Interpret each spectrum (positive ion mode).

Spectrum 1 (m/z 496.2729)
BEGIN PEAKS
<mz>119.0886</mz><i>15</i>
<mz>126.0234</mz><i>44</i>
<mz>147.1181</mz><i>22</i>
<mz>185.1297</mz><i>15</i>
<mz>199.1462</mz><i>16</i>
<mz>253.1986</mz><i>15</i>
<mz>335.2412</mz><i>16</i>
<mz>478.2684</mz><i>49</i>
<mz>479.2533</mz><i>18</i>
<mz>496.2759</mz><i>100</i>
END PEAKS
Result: The ion is C26H42NO6S+. A better scan would help confirm this. Elutes at 3.7 min.

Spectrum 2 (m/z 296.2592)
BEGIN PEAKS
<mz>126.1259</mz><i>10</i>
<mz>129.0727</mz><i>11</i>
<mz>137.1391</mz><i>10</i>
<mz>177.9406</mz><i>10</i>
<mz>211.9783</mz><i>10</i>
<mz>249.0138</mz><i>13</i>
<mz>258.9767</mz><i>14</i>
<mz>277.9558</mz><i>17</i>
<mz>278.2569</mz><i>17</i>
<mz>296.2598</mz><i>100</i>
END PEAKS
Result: Tentative composition C18H34NO2+. Some main peaks are unassigned, so the spectrum may be mixed. Elutes at 4.7 min.

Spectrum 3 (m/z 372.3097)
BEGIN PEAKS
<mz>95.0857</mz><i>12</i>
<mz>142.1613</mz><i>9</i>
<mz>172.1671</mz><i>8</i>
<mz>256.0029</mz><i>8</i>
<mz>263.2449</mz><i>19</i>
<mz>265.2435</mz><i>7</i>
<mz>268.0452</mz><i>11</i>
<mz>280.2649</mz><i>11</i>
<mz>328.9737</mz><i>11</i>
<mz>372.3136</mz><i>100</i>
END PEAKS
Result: Tentative composition C21H42NO4+. A better scan would help confirm this. Elutes at 4.8 min.

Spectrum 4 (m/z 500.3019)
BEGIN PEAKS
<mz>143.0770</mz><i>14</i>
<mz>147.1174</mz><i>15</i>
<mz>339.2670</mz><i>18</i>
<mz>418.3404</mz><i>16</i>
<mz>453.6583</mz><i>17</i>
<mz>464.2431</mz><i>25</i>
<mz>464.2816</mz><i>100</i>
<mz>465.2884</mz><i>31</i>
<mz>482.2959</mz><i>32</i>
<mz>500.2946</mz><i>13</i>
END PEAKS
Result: Tentative composition C29H42NO6+. Elutes at 5.0 min.

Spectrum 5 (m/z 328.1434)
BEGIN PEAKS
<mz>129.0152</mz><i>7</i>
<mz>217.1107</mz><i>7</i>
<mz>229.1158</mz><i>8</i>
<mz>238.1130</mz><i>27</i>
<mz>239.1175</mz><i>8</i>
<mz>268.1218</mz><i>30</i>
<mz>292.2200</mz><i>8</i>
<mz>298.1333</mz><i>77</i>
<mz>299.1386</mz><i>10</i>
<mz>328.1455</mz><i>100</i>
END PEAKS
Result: Losses from the precursor: CH2O to 298.1333, C2H4O2 to 268.1218. No formula scored well. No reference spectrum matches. Elutes at 5.1 min.

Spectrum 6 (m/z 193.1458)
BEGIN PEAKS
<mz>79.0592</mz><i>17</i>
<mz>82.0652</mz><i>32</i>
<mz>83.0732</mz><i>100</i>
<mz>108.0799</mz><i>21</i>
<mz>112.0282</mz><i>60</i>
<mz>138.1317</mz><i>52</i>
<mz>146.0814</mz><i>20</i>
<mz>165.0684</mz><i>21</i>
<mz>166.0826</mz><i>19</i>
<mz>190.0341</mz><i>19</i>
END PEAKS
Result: Low-mass fragments fit 82.0652 C5H8N+. No formula scored well. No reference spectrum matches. Elutes at 5.2 min.

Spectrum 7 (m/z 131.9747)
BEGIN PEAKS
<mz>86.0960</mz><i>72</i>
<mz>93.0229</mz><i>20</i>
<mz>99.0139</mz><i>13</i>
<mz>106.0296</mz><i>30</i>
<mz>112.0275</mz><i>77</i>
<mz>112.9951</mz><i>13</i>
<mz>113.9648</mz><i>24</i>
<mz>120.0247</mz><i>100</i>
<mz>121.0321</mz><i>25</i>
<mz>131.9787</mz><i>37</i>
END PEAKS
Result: Losses from the precursor: H2O to 113.9648. No formula scored well. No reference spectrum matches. Elutes at 5.5 min.

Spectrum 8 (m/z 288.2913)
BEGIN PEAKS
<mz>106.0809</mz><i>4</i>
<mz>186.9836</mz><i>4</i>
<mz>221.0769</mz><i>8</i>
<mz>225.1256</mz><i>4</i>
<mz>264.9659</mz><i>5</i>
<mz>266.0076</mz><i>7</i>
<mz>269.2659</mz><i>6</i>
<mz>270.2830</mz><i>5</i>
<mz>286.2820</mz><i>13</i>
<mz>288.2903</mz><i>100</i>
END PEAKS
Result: Tentative composition C17H38NO2+. A better scan would help confirm this. Elutes at 5.6 min.

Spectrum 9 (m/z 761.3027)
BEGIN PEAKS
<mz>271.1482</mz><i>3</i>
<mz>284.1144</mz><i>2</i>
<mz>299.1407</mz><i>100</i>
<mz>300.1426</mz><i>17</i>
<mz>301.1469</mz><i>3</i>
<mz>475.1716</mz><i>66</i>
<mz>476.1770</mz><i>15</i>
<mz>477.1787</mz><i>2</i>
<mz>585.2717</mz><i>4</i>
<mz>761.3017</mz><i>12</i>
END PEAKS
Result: Tentatively Bilirubin glucuronide, C=CC1=C(C)C(=Cc2[nH]c(Cc3[nH]c(C=C4NC(=O)C(C)=C4C=C)c(C)c3CCC(=O)O)c(CCC(=O)OC3OC(C(=O)O)C(O)C(O)C3O)c2C)NC1=O or a related isomer (C39H44N4O12, [M+H]+). Likely class: Tetrapyrroles and derivatives. Elutes at 5.7 min.
Candidates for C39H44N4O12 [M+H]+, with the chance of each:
  Bilirubin glucuronide, C=CC1=C(C)C(=Cc2[nH]c(Cc3[nH]c(C=C4NC(=O)C(C)=C4C=C)c(C)c3CCC(=O)O)c(CCC(=O)OC3OC(C(=O)O)C(O)C(O)C3O)c2C)NC1=O: 0.23
  mono(glucosyluronic acid)bilirubin, C=CC1=C(C)C(=Cc2[nH]c(Cc3[nH]c(C=C4NC(=O)C(C)=C4C=C)c(C)c3CCC(=O)OC3OC(C(=O)O)C(O)C(O)C3O)c(CCC(=O)O)c2C)NC1=O: 0.21
  C=CC1=C(C)C(=Cc2[nH]c(Cc3[nH]c(C=C4NC(=O)C(C)=C4C=C)c(C)c3CCC(=O)O)c(CCC(=O)OC3C(O)C(O)OC(C(=O)O)C3O)c2C)NC1=O: 0.03
  C=CC1=C(C)C(=Cc2[nH]c(Cc3[nH]c(C=C4NC(=O)C(C)=C4C=C)c(C)c3CCC(=O)O)c(CCC(=O)OC3C(O)OC(C(=O)O)C(O)C3O)c2C)NC1=O: 0.03
  none of these: 0.50
Peak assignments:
  m/z 761.3017 C39H45N4O12+ (precursor)
  m/z 475.1716 C23H27N2O9+
  m/z 299.1407 C17H19N2O3+

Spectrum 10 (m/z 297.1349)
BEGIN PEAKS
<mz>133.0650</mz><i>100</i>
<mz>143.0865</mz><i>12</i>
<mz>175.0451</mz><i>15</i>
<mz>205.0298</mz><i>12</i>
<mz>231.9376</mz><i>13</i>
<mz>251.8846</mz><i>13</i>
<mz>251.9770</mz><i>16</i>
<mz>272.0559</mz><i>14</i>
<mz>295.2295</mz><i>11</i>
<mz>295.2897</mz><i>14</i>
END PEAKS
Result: Low-mass fragments fit 143.0865 C11H11+. No formula scored well. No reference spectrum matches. Elutes at 5.7 min.

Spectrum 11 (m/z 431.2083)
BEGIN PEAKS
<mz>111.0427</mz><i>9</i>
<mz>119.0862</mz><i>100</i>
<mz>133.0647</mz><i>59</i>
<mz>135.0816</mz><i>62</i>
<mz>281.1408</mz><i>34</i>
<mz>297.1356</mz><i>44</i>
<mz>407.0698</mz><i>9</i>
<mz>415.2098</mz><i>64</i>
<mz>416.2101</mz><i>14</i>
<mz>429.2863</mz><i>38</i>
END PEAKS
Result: Tentative composition C24H31O7+. A better scan would help confirm this. Elutes at 5.7 min.
Peak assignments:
  m/z 135.0816 C9H11O+
  m/z 133.0647 C9H9O+
  m/z 119.0862 C9H11+

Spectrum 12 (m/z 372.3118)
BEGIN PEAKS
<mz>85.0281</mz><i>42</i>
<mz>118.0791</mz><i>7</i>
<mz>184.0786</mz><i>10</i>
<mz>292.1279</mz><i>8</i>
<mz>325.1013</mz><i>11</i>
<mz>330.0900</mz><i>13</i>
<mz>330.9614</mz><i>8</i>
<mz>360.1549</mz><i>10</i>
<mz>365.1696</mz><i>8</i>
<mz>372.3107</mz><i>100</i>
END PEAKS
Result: Tentative composition C21H42NO4+. Elutes at 6.8 min.

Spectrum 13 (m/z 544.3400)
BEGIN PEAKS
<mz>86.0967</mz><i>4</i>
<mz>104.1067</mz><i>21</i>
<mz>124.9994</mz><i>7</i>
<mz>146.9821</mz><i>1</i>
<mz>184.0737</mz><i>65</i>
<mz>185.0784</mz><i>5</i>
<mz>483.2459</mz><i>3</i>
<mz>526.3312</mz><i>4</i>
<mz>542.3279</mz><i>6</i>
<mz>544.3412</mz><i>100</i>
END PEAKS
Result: Probably LPC 20:4, C28H50NO7P, as [M+H]+. Elutes at 7.0 min.
Peak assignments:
  m/z 544.3412 C28H51NO7P+ (precursor)
  m/z 526.3312 C28H49NO6P+ loss of H2O
  m/z 184.0737 C5H15NO4P+
  m/z 124.9994 C2H6O4P+
  m/z 104.1067 C5H14NO+
  m/z 86.0967 C5H12N+

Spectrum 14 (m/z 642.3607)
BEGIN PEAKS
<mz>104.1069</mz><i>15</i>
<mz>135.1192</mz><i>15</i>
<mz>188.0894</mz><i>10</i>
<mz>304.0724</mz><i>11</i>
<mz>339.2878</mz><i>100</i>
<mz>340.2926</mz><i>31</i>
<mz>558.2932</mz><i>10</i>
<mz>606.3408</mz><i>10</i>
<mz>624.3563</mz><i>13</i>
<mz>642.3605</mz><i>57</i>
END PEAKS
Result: Losses from the precursor: 2 H2O to 606.3408. Low-mass fragments fit 104.1069 C5H14NO+. No formula scored well. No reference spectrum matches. Elutes at 7.0 min.

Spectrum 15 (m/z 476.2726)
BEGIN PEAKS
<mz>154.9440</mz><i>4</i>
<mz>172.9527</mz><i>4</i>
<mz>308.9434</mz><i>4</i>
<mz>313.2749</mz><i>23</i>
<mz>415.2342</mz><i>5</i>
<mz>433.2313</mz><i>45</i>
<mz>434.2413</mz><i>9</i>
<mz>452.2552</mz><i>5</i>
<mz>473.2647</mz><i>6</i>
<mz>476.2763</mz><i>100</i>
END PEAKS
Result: Probably LPE 16:0, C21H44NO7P, as [M+Na]+. Elutes at 7.1 min.
Peak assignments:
  m/z 476.2763 C21H44NNaO7P+ (precursor)
  m/z 433.2313 C19H39NaO7P+ loss of C2H5N
  m/z 313.2749 C19H37O3+

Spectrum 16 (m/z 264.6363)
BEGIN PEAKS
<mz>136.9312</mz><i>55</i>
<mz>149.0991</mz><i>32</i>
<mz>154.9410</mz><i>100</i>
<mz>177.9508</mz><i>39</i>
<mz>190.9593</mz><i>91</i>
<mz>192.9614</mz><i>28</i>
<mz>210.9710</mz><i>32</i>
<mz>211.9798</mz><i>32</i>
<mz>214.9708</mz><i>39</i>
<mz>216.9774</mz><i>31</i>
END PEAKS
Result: Likely inorganic or metal-containing ion. Elutes at 7.2 min.

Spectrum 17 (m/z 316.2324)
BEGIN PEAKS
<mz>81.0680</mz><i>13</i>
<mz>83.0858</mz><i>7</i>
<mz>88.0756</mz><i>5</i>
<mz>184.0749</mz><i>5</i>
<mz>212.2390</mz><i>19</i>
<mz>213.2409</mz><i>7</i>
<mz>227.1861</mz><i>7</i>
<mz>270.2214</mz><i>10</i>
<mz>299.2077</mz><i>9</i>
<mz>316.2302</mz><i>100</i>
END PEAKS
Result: Low-mass fragments fit 88.0756 C4H10NO+, 83.0858 C6H11+. No formula scored well. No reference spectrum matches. Elutes at 7.3 min.

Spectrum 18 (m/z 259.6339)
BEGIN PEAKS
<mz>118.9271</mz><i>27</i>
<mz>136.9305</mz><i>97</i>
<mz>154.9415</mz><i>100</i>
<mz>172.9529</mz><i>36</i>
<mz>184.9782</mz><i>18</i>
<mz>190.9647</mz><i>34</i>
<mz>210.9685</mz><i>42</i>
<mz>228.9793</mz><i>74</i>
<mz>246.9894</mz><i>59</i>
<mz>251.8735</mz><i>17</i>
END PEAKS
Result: Likely inorganic or metal-containing ion. Elutes at 7.4 min.

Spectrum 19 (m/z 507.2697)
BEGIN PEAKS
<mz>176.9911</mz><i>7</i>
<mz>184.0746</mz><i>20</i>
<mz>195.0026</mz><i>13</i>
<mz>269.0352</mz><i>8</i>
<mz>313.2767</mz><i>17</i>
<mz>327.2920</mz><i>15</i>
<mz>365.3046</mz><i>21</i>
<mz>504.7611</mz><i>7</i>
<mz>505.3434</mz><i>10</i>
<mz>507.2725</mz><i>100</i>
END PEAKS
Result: No formula scored well. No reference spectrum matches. Elutes at 7.6 min.

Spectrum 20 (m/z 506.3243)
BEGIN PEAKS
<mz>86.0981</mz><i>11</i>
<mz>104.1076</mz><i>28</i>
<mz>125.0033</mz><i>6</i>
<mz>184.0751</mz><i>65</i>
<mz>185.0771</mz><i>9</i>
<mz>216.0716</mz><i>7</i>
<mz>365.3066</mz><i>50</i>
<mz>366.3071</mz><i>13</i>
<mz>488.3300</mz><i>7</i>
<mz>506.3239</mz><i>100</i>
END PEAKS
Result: Tentative composition C25H49NO7P+. Likely class: Glycerophospholipids. Elutes at 7.7 min.
Peak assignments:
  m/z 506.3239 C25H49NO7P+ (precursor)
  m/z 365.3066 C23H41O3+
  m/z 184.0751 C12H10NO+
  m/z 104.1076 C5H14NO+

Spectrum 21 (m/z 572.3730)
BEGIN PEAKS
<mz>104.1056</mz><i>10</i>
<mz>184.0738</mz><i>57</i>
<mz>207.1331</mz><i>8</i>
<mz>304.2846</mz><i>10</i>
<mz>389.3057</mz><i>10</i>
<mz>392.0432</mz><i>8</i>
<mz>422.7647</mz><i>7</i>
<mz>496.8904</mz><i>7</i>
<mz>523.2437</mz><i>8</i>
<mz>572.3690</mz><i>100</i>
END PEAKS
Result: Tentative composition C30H55NO7P+. Elutes at 7.7 min.

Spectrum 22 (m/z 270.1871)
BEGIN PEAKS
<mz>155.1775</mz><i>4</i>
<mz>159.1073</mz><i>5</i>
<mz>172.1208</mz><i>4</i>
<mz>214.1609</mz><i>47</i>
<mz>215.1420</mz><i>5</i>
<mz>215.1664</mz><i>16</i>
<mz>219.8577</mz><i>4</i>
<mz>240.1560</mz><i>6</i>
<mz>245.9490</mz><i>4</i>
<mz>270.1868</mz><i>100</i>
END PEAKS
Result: The ion is C18H24NO+. A better scan would help confirm this. Elutes at 8.0 min.

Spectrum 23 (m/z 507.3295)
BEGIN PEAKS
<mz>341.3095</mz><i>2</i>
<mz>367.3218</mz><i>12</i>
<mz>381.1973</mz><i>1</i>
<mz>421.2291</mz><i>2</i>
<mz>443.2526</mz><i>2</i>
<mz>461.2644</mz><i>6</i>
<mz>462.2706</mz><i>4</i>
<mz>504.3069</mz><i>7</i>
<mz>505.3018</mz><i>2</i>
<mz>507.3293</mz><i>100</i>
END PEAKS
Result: Losses from the precursor: C2H7N to 462.2706. No formula scored well. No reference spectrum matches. Elutes at 8.1 min.

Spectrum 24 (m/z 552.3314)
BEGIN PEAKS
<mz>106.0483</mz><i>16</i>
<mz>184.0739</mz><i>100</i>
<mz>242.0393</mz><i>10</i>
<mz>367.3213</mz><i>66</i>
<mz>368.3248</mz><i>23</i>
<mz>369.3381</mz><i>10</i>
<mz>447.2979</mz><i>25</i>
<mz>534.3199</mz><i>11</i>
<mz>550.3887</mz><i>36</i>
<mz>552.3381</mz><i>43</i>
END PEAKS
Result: A weak lead: LPS 20:1, C26H50NO9P, [M+H]+. Elutes at 8.2 min.
Peak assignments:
  m/z 534.3199 C26H49NO8P+ loss of H2O
  m/z 369.3381 C23H45O3+
  m/z 367.3213 C23H43O3+
  m/z 184.0739 C5H15NO4P+

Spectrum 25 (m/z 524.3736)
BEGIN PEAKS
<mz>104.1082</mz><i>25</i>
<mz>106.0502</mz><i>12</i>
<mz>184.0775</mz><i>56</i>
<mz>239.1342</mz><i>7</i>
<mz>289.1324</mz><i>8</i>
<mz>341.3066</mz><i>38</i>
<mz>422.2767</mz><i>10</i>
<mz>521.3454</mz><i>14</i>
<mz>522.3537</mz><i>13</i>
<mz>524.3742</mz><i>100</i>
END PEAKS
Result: The ion is C26H55NO7P+. Elutes at 8.4 min.

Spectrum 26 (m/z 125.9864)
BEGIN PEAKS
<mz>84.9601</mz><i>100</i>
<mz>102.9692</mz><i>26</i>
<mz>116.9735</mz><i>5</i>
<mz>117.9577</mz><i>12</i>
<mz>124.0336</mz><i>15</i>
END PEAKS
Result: Likely inorganic or metal-containing ion. Elutes at 8.5 min.

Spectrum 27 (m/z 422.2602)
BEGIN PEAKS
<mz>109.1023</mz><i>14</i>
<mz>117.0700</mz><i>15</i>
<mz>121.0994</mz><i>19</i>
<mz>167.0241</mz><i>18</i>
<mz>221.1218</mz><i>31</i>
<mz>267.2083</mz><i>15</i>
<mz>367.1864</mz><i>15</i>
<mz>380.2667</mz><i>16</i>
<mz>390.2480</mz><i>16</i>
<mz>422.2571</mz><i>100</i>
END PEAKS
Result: Low-mass fragments fit 117.0700 C9H9+. No formula scored well. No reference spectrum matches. Elutes at 8.7 min.

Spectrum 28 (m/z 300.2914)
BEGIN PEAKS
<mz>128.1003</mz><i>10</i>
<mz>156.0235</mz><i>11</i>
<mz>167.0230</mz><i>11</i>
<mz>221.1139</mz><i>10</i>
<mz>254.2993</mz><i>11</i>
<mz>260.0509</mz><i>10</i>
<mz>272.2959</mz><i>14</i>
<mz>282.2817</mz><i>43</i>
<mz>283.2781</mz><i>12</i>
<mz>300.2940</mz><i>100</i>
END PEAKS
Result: Losses from the precursor: H2O to 282.2817, CO to 272.2959. No formula scored well. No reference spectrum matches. Elutes at 8.9 min.

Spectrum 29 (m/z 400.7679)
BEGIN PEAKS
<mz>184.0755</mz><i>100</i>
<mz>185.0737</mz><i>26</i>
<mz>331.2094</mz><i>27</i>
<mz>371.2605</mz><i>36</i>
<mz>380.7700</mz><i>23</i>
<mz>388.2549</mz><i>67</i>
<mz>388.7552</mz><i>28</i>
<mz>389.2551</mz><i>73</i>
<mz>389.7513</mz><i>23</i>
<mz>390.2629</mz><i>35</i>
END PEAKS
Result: No formula scored well. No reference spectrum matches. Elutes at 9.1 min.

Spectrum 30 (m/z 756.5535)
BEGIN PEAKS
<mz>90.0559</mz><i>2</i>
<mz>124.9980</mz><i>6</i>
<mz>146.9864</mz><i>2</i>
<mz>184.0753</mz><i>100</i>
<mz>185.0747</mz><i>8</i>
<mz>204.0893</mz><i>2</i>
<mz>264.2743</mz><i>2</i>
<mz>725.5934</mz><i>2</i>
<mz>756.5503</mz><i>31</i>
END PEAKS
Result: Likely formula C42H78NO8P ([M+H]+, ion C42H79NO8P+). Likely class: Glycerophospholipids. Elutes at 9.1 min.
Peak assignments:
  m/z 756.5503 C42H79NO8P+ (precursor)
  m/z 184.0753 C12H10NO+

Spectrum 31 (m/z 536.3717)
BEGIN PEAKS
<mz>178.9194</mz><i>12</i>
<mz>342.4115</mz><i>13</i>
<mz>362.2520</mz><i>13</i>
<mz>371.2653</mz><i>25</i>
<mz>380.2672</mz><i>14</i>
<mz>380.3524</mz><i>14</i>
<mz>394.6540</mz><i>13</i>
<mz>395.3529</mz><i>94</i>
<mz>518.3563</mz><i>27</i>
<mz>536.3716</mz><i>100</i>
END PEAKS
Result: The ion is C27H55NO7P+. Elutes at 9.2 min.

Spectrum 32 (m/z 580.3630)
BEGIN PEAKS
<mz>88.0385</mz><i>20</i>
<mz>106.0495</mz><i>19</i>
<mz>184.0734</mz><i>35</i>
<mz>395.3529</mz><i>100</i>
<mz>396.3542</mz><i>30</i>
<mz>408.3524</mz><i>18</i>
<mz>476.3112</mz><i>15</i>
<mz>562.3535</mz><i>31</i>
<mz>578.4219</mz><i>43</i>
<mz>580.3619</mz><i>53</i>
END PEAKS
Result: Probably LPS 22:1, C28H54NO9P, as [M+H]+. Elutes at 9.2 min.
Peak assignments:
  m/z 580.3619 C28H55NO9P+ (precursor)
  m/z 562.3535 C28H53NO8P+ loss of H2O
  m/z 395.3529 C25H47O3+
  m/z 184.0734 C5H15NO4P+
  m/z 106.0495 C3H8NO3+
  m/z 88.0385 C3H6NO2+

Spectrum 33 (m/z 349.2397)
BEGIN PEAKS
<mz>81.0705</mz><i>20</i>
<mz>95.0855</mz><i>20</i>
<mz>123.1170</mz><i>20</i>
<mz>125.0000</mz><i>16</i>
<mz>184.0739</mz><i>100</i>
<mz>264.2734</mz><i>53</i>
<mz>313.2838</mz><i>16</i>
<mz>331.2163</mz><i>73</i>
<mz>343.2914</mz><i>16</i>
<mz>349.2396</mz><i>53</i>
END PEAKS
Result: Low-mass fragments fit 123.1170 C9H15+, 95.0855 C7H11+, 81.0705 C6H9+. No formula scored well. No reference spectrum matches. Elutes at 9.3 min.

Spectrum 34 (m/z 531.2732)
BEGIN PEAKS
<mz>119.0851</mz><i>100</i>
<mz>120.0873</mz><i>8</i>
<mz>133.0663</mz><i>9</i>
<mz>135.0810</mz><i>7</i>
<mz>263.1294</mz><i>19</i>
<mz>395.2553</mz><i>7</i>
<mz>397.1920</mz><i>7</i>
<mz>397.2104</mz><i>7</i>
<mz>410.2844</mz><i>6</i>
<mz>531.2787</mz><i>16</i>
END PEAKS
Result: Low-mass fragments fit 135.0810 C9H11O+, 119.0851 C9H11+. No formula scored well. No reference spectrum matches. Elutes at 9.7 min.

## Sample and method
Organism or sample type: Mus musculus
Instrument: Bruker impact HD (Q-TOF)
Study design: Metabolomics of maternal and fetal tissues and biofluids in a mouse maternal immune stimulation (MIA) model at embryonic day 17.5. Dams were injected with saline or poly(I:C), and many organs were sampled to study the fetomaternal metabolome and the microbiome's role.
Preparation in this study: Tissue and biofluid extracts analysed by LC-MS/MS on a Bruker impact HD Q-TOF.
This injection: treatment: saline (vehicle control); time: embryonic day 17.5; material: fetal intestine
Study: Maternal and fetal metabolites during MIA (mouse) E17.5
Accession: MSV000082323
